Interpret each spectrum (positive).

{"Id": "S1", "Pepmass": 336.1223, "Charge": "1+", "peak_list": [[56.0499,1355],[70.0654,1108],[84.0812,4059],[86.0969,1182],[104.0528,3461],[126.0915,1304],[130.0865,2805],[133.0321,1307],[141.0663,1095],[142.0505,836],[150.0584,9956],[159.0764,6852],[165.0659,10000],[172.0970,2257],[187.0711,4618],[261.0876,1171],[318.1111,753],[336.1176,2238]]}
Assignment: Tentatively Asp-Ala-Met, CSCCC(NC(=O)C(C)NC(=O)C(N)CC(=O)O)C(=O)O or a related isomer (C12H21N3O6S, [M+H]+). It comes off at 2.7 min. Energy setting: 30.
Candidates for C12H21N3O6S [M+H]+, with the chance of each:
- Asp-Ala-Met, CSCCC(NC(=O)C(C)NC(=O)C(N)CC(=O)O)C(=O)O (0.32)
- CSCCC(NC=O)C(=O)NC(C)C(=O)NC(CO)C(=O)O (0.08)
- not listed (0.60)
Peaks:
- 56.0499: C3H6N+
- 70.0654: C4H8N+
- 84.0812: C5H10N+
- 86.0969: C5H12N+
- 104.0528: C4H10NS+
- 126.0915: C7H12NO+
- 130.0865: C6H12NO2+
- 133.0321: C5H9O2S+
- 141.0663: C6H9N2O2+ (C6H13NO4S lost)
- 142.0505: C6H8NO3+ (C6H14N2O3S lost)
- 150.0584: C5H12NO2S+ (C7H10N2O4 lost)
- 159.0764: C6H11N2O3+ (C6H11NO3S lost)
- 165.0659: C8H9N2O2+ (C4H13NO4S lost)
- 172.0970: C8H14NO3+ (C4H8N2O3S lost)
- 187.0711: C7H11N2O4+ (C5H11NO2S lost)
- 318.1111: C12H20N3O5S+ (H2O lost)

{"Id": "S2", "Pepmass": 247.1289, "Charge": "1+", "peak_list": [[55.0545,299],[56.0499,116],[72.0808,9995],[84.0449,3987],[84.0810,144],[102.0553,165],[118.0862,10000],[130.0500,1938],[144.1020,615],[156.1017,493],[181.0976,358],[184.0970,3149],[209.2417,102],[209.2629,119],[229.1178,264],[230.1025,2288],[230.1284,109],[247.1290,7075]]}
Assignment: [M+H]+ of C10H18N2O5, probably gamma-glutamylvaline, CC(C)C(NC(=O)CCC(N)C(=O)O)C(=O)O. It comes off at 2.7 min. Energy setting: 30.
Candidates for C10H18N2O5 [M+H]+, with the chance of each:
- gamma-glutamylvaline, CC(C)C(NC(=O)CCC(N)C(=O)O)C(=O)O (0.71)
- 2-amino-5-[[(1S)-1-carboxybutyl]amino]-5-oxopentanoic acid, CCCC(NC(=O)CCC(N)C(=O)O)C(=O)O (0.04)
- not listed (0.25)
Peaks:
- 72.0808: C4H10N+ valine immonium
- 84.0449: C4H6NO+ (C6H13NO4 lost)
- 118.0862: C5H12NO2+ (C5H7NO3 lost)
- 130.0500: C5H8NO3+ (C5H11NO2 lost)
- 144.1020: C7H14NO2+ (C3H5NO3 lost)
- 156.1017: C8H14NO2+ (C2H5NO3 lost)
- 184.0970: C9H14NO3+ (CH5NO2 lost)
- 230.1025: C10H16NO5+ (NH3 lost)
- 247.1290: C10H19N2O5+ (precursor)

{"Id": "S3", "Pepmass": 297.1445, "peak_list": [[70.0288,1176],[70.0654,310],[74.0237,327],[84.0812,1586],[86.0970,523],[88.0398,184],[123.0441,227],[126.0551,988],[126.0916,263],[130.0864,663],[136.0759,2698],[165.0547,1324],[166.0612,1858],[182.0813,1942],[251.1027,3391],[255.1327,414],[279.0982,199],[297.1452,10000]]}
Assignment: C14H21N2O5+; most likely C14H20N2O5 as [M+H]+. No structure assigned. The spectrum may be mixed. It comes off at 2.7 min. Energy setting: 30.
Peaks:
- 70.0288: C3H4NO+
- 70.0654: C4H8N+
- 74.0237: C2H4NO2+
- 84.0812: C5H10N+
- 86.0970: C5H12N+
- 88.0398: C3H6NO2+
- 123.0441: C7H7O2+ (C7H14N2O3 lost)
- 126.0551: C6H8NO2+ (C8H13NO3 lost)
- 126.0916: C7H12NO+ (C7H9NO4 lost)
- 130.0864: C6H12NO2+ (C8H9NO3 lost)
- 136.0759: C8H10NO+ (C6H11NO4 lost)
- 165.0547: C9H9O3+ (C5H12N2O2 lost)
- 182.0813: C9H12NO3+ (C5H9NO2 lost)
- 251.1027: C12H15N2O4+ (C2H6O lost)
- 297.1452: C14H21N2O5+ (precursor)

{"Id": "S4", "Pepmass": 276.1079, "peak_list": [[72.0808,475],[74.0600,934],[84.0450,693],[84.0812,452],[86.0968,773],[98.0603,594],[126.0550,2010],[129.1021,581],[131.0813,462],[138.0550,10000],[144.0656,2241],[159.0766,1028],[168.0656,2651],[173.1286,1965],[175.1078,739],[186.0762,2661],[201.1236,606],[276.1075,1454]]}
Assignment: [M+H-H2O]+ of C11H19NO8, probably N-Acetylmuramic Acid, CC(=O)NC1C(O)OC(CO)C(O)C1OC(C)C(=O)O. It comes off at 2.7 min. Energy setting: 30.
Candidates, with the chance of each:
- N-Acetylmuramic Acid, CC(=O)NC1C(O)OC(CO)C(O)C1OC(C)C(=O)O as [M+H-H2O]+ (0.74)
- CC(O)=NC1C2OCC(O2)C(O)C1OC(C)C(=O)O as [M+H]+ (0.13)
- not listed (0.13)
Peaks:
- 72.0808: C4H10N+
- 74.0600: C3H8NO+
- 84.0450: C4H6NO+ (C7H12O6 lost)
- 84.0812: C5H10N+ (C6H8O7 lost)
- 86.0968: C5H12N+ (C6H6O7 lost)
- 98.0603: C5H8NO+ (C6H10O6 lost)
- 126.0550: C6H8NO2+ (C5H10O5 lost)
- 138.0550: C7H8NO2+ (C4H10O5 lost)
- 144.0656: C6H10NO3+ (C5H8O4 lost)
- 168.0656: C8H10NO3+ (C3H8O4 lost)
- 186.0762: C8H12NO4+ (C3H6O3 lost)
- 276.1075: C11H18NO7+ (precursor)

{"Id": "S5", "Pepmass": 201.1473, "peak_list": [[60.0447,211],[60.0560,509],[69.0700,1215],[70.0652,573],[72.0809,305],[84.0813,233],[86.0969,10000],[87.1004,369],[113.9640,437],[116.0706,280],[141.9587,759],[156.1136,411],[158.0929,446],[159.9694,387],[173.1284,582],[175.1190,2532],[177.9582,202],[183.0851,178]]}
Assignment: By mass alone: 173.1284 C8H17N2O2+, 69.0700 C5H9+. Formula: undetermined. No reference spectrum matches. It comes off at 2.7 min. Energy setting: 30.

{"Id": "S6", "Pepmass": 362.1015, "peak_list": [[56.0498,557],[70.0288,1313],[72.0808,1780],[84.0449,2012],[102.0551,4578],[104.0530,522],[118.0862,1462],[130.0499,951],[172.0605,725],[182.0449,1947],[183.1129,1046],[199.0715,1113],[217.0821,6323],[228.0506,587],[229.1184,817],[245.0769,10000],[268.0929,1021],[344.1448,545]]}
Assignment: Tentative formulas, best first: C13H20N3O7S+ 0.75. If right, neutral C13H19N3O7S, [M+H]+. If C13H20N3O7S+: peaks explained: 268.0929 C11H14N3O5+, 245.0769 C9H13N2O6+, 229.1184 C10H17N2O4+, 228.0506 C9H10NO6+, 217.0821 C8H13N2O5+, 199.0715 C8H11N2O4+, 183.1129 C9H15N2O2+, 182.0449 C8H8NO4+, 172.0605 C7H10NO4+, 130.0499 C5H8NO3+, 118.0862 C5H12NO2+, 104.0530 C4H10NS+, 102.0551 C4H8NO2+, 84.0449 C4H6NO+, 72.0808 C4H10N+, 70.0288 C3H4NO+, 56.0498 C3H6N+. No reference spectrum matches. The spectrum may be mixed. It comes off at 2.7 min. Energy setting: 30.

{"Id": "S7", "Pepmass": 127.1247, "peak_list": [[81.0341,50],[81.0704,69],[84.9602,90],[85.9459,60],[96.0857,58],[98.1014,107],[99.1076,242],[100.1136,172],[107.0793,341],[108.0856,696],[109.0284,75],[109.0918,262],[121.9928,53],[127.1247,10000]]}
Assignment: Mass differences fit HCN to 100.1136. By mass alone: 81.0704 C6H9+. Formula: undetermined. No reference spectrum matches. It comes off at 2.8 min. Energy setting: 30.

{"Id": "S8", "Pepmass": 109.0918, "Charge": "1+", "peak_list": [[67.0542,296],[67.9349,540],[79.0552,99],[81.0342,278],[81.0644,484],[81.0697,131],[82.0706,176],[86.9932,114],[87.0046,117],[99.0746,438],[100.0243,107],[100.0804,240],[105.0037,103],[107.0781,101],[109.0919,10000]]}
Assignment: Formula: undetermined. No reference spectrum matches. It comes off at 2.8 min. Energy setting: 30.

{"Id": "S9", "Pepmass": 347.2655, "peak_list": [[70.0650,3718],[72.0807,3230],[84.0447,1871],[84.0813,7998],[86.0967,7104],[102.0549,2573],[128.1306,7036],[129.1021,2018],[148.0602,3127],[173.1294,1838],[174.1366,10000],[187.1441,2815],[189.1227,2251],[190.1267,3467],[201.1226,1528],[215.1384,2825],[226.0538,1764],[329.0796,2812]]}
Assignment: Possibly a dimer of the ion at 174.1366. By mass alone: 129.1021 C6H13N2O+, 102.0549 C4H8NO2+, 86.0967 C5H12N+, 84.0813 C5H10N+, 84.0447 C4H6NO+, 72.0807 C4H10N+, 70.0650 C4H8N+. Often a marker: 86.0967 (leucine or isoleucine immonium), 84.0813 (lysine or pipecolate immonium), 84.0447 (glutamate or glutamine fragment); isomers are possible. Tentative formulas, best first: C16H35N4O4+ 0.32. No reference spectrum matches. It comes off at 2.8 min. Energy setting: 30.

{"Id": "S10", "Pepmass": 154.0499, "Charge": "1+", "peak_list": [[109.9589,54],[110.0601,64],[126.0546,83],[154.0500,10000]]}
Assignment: C7H8NO3+; most likely C7H7NO3 as [M+H]+. No structure assigned. It comes off at 2.8 min. Energy setting: 30.
Candidates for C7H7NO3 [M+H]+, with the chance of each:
- 3-amino-5-hydroxybenzoic acid, Nc1cc(O)cc(C(=O)O)c1 (0.16)
- 5-hydroxy-6-methylpyridine-3-carboxylic acid, Cc1ncc(C(=O)O)cc1O (0.04)
- (5-hydroxy-3-methyl-2-pyridinyl) formate, Cc1cc(O)cnc1OC=O (0.04)
- not listed (0.76)
Peaks:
- 110.0601: C6H8NO+ (CO2 lost)
- 126.0546: C6H8NO2+ (CO lost)
- 154.0500: C7H8NO3+ (precursor)

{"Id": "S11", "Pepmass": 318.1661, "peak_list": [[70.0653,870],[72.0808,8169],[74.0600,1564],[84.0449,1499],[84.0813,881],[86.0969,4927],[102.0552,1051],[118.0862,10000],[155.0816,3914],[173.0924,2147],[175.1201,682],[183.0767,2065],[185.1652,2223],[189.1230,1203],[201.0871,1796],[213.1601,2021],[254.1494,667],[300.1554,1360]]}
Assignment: Tentatively Glu-Ala-Val, CC(NC(=O)C(N)CCC(=O)O)C(=O)NC(C(=O)O)C(C)C or a related isomer (C13H23N3O6, [M+H]+). It comes off at 2.8 min. Energy setting: 30.
Candidates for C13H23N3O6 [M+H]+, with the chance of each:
- Glu-Ala-Val, CC(NC(=O)C(N)CCC(=O)O)C(=O)NC(C(=O)O)C(C)C (0.51)
- not listed (0.49)
Peaks:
- 70.0653: C4H8N+
- 72.0808: C4H10N+
- 74.0600: C3H8NO+
- 84.0449: C4H6NO+
- 84.0813: C5H10N+
- 86.0969: C5H12N+
- 102.0552: C4H8NO2+
- 118.0862: C5H12NO2+
- 155.0816: C7H11N2O2+ (C6H13NO4 lost)
- 173.0924: C7H13N2O3+ (C6H11NO3 lost)
- 183.0767: C8H11N2O3+ (C5H13NO3 lost)
- 185.1652: C10H21N2O+ (C3H3NO5 lost)
- 189.1230: C8H17N2O3+ (C5H7NO3 lost)
- 201.0871: C8H13N2O4+ (C5H11NO2 lost)
- 213.1601: C11H21N2O2+ (C2H3NO4 lost)
- 254.1494: C12H20N3O3+ (CH2O2 + H2O lost)
- 300.1554: C13H22N3O5+ (H2O lost)

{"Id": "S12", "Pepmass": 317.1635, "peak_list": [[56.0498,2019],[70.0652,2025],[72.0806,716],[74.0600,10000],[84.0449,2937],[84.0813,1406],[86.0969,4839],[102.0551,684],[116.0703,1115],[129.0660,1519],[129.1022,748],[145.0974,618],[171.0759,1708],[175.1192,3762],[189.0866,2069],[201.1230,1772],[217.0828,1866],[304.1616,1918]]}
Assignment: By mass alone: 145.0974 C6H13N2O2+, 129.1022 C6H13N2O+, 129.0660 C5H9N2O2+, 116.0703 C5H10NO2+, 102.0551 C4H8NO2+, 86.0969 C5H12N+, 84.0813 C5H10N+, 84.0449 C4H6NO+, 74.0600 C3H8NO+, 72.0806 C4H10N+, 70.0652 C4H8N+, 56.0498 C3H6N+. Often a marker: 86.0969 (leucine or isoleucine immonium), 84.0449 (glutamate or glutamine fragment), 70.0652 (proline immonium); isomers are possible. Formula: undetermined. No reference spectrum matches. It comes off at 2.8 min. Energy setting: 30.

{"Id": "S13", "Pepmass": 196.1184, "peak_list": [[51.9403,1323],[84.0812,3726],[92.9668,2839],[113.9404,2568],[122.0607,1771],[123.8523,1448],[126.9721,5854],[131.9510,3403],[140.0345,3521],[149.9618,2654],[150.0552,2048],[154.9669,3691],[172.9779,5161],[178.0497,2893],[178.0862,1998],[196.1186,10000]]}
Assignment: Formula: undetermined. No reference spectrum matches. It comes off at 2.8 min. Energy setting: 30.

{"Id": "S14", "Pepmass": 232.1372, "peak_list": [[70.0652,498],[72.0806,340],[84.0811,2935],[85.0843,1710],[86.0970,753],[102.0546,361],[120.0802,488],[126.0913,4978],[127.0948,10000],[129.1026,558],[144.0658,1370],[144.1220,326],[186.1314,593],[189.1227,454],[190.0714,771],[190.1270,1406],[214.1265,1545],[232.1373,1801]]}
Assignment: Composition C10H19N2O4+; not identified further. The selected precursor is its M+1 isotope peak. It comes off at 2.8 min. Energy setting: 30.

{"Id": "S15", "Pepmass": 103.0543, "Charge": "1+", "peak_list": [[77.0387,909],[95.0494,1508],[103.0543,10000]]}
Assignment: Composition C8H7+; not identified further. Possibly formed in the source. It comes off at 2.8 min. Energy setting: 30.

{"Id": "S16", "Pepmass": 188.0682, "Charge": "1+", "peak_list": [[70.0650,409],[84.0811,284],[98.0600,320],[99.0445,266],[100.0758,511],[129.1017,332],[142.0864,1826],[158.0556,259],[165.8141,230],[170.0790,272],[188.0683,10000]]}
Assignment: Composition C9H11NNaO2+; not identified further. This ion alone may not settle the call. It comes off at 2.8 min. Energy setting: 30.

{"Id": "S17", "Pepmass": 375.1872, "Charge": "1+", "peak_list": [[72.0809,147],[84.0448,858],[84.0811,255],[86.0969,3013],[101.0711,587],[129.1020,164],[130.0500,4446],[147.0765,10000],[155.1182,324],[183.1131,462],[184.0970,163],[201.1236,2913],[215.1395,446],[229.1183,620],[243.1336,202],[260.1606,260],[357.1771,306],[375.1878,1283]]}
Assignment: Tentatively Asp-Ile-Gln, CCC(C)C(NC(=O)C(N)CC(=O)O)C(=O)NC(CCC(N)=O)C(=O)O or a related isomer (C15H26N4O7, [M+H]+). It comes off at 2.9 min. Energy setting: 30.
Candidates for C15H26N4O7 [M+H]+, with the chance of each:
- Asp-Ile-Gln, CCC(C)C(NC(=O)C(N)CC(=O)O)C(=O)NC(CCC(N)=O)C(=O)O (0.37)
- not listed (0.63)
Peaks:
- 84.0448: C4H6NO+
- 86.0969: C5H12N+
- 101.0711: C4H9N2O+
- 130.0500: C5H8NO3+
- 147.0765: C5H11N2O3+
- 183.1131: C9H15N2O2+ (C6H12N2O5 lost)
- 201.1236: C9H17N2O3+ (C6H10N2O4 lost)
- 215.1395: C10H19N2O3+ (C5H8N2O4 lost)
- 229.1183: C10H17N2O4+ (C5H10N2O3 lost)
- 375.1878: C15H27N4O7+ (precursor)

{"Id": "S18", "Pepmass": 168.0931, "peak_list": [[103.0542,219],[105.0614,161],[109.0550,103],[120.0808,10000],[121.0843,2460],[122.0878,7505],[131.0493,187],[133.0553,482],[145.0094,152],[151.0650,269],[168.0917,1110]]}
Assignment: [M+H]+ of C9H11NO2, probably Phenylalanine, NC(Cc1ccccc1)C(=O)O. Class: Carboxylic acids and derivatives. The selected precursor is its M+2 isotope peak. It comes off at 2.9 min. Energy setting: 30.

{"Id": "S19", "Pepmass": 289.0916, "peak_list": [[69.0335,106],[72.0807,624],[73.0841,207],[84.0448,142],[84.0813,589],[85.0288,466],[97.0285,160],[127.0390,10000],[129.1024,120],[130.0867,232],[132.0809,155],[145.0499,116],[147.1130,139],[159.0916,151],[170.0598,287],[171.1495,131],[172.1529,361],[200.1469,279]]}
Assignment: Mass differences fit C6H10O5 to 127.0390. By mass alone: 127.0390 C6H7O3+, 84.0813 C5H10N+, 72.0807 C4H10N+. Formula: undetermined. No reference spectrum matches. It comes off at 2.9 min. Energy setting: 30.

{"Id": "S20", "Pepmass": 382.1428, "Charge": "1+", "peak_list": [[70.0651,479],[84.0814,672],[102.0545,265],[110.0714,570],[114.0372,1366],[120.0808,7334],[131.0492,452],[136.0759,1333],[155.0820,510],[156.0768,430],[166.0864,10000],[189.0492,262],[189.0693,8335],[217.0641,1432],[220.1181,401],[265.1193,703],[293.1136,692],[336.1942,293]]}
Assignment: Ion formula probably C17H24N3O5S+. It comes off at 2.9 min. Energy setting: 30.
Peaks:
- 70.0651: C4H8N+
- 84.0814: C5H10N+
- 110.0714: C5H8N3+
- 114.0372: C5H8NS+
- 120.0808: C8H10N+
- 131.0492: C9H7O+
- 136.0759: C8H10NO+
- 155.0820: C7H11N2O2+
- 156.0768: C6H10N3O2+
- 166.0864: C9H12NO2+
- 220.1181: C9H18NO5+ (C8H6N2S lost)
- 265.1193: C13H17N2O4+ (C4H7NOS lost)
- 293.1136: C14H17N2O5+ (C3H7NS lost)

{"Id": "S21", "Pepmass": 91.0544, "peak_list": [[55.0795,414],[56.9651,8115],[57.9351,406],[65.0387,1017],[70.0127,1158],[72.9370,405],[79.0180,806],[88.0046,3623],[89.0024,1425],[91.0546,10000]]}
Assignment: Ion formula probably C7H7+. Possibly formed in the source. Much of the strong signal is not assigned to this ion. The spectrum may be mixed. It comes off at 2.9 min. Energy setting: 30.

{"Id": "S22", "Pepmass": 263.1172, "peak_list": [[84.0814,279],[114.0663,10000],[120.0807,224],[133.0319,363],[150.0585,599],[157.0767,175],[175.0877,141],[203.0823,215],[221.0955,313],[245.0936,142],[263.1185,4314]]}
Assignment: Tentatively CSCCC(NC(=O)CN(C)C(=N)N)C(=O)O or a related isomer (C9H18N4O3S, [M+H]+). Class: Carboxylic acids and derivatives. It comes off at 2.9 min. Energy setting: 30.
Candidates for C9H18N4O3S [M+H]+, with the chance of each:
- CSCCC(NC(=O)CN(C)C(=N)N)C(=O)O (0.66)
- not listed (0.34)
Peaks:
- 114.0663: C4H8N3O+ (C5H11NO2S lost)
- 150.0585: C5H12NO2S+ (C4H7N3O lost)
- 263.1185: C9H19N4O3S+ (precursor)

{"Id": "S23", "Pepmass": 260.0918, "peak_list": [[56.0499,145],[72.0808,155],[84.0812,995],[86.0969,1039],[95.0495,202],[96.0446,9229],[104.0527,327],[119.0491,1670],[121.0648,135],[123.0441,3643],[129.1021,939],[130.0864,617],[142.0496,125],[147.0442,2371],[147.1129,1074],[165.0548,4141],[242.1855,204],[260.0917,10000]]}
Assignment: C14H14NO4+; most likely C14H14NO4 as [M]+. No structure assigned. It comes off at 2.9 min. Energy setting: 30.
Candidates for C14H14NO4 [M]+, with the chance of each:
- O=C(O)C(Cc1ccc(O)cc1)[n+]1cccc(O)c1 (in silico) (0.21)
- not listed (0.79)
Peaks:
- 96.0446: C5H6NO+ (C9H8O3 lost)
- 119.0491: C8H7O+ (C6H7NO3 lost)
- 123.0441: C7H7O2+ (C7H7NO2 lost)
- 147.0442: C9H7O2+ (C5H7NO2 lost)
- 165.0548: C9H9O3+ (C5H5NO lost)
- 260.0917: C14H14NO4+ (precursor)

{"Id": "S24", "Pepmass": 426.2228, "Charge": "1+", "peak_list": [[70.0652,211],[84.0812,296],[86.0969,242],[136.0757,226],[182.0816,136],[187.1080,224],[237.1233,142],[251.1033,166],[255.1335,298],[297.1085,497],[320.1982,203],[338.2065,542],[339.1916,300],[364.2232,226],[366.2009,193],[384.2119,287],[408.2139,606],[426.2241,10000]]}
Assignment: C20H32N3O7+; most likely C20H31N3O7 as [M+H]+. No structure assigned. It comes off at 2.9 min. Energy setting: 30.
Peaks:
- 70.0652: C4H8N+
- 84.0812: C5H10N+
- 86.0969: C5H12N+
- 136.0757: C8H10NO+
- 182.0816: C9H12NO3+
- 187.1080: C8H15N2O3+
- 237.1233: C12H17N2O3+ (C8H15NO4 lost)
- 251.1033: C12H15N2O4+ (C8H17NO3 lost)
- 255.1335: C12H19N2O4+ (C8H13NO3 lost)
- 297.1085: C13H17N2O6+ (C7H15NO lost)
- 320.1982: C19H28O4+•
- 339.1916: C17H27N2O5+ (C3H5NO2 lost)
- 364.2232: C19H30N3O4+ (CH2O3 lost)
- 384.2119: C18H30N3O6+ (C2H2O lost)
- 408.2139: C20H30N3O6+ (H2O lost)
- 426.2241: C20H32N3O7+ (precursor)

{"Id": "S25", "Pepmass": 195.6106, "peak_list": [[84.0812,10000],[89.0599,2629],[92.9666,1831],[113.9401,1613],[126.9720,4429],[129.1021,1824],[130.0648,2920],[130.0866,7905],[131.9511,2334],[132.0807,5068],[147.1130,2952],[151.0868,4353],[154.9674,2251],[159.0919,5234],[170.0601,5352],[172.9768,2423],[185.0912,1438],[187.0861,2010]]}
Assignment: Formula: undetermined. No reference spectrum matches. The spectrum may be mixed. It comes off at 3.0 min. Energy setting: 30.

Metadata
Mass spectrometer: Thermo Q Exactive Orbitrap
Preparation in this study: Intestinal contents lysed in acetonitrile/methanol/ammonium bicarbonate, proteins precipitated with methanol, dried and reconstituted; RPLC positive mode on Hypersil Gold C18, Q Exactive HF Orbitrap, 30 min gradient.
Study design: Mouse intestinal contents were profiled by untargeted metabolomics to see how enterotoxigenic Bacteroides fragilis and its toxin BFT change the gut metabolome.
Run type: pooled QC
This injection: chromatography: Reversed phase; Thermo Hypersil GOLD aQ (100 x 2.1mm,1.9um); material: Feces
Dataset: An anaerobic pathogen operates oxidative metabolism to colonize the inflamed intestine
Repository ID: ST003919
